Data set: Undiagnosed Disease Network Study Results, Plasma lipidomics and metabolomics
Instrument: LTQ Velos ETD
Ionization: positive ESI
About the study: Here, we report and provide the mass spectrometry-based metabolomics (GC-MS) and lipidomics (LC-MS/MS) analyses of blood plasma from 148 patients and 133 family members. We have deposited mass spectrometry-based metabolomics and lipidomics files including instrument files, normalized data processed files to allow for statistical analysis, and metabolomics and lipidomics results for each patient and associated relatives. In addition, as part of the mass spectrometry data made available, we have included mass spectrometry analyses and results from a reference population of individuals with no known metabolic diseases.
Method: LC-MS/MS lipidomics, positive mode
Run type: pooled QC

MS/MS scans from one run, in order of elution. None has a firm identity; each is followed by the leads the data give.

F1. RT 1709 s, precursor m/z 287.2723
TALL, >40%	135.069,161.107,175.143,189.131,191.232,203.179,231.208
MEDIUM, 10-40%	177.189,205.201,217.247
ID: The ion is C21H35+. A better scan would help confirm this. Some main peaks are unassigned, so the spectrum may be mixed.

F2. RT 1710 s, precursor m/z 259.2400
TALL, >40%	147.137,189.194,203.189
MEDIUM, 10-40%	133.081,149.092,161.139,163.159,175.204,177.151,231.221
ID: Formula: undetermined. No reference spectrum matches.

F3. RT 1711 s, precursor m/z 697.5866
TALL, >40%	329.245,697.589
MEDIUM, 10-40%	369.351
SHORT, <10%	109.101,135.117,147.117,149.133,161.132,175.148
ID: Fragments: 369.351 C27H45+, 329.245 C20H34NaO2+, 161.132 C12H17+, 147.117 C11H15+. Likely formula C47H78O2 ([M+Na]+, ion C47H78NaO2+). Estimated probability 0.95.

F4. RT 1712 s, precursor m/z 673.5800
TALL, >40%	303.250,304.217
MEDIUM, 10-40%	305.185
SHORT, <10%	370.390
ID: Best ion formula, uncertain: C45H76NaO2+. What was isolated is the M+2 isotope of that ion.

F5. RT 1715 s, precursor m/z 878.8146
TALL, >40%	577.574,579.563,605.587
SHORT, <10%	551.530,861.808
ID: Best ion formula, uncertain: C55H108NO6+. A better scan would help confirm this.

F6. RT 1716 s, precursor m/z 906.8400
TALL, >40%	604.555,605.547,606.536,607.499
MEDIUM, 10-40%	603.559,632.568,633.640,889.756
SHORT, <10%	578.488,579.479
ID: Best ion formula, uncertain: C57H110NO6+. What was isolated is the M+2 isotope of that ion.

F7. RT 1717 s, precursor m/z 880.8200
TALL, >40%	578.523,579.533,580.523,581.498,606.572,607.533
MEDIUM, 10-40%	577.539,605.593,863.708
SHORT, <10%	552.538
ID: Best ion formula, uncertain: C55H108NO6+. What was isolated is the M+2 isotope of that ion.

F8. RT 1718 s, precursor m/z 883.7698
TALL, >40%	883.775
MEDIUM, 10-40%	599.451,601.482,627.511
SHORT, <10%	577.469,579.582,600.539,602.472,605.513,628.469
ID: Best ion formula, uncertain: C55H104NaO6+. A better scan would help confirm this.
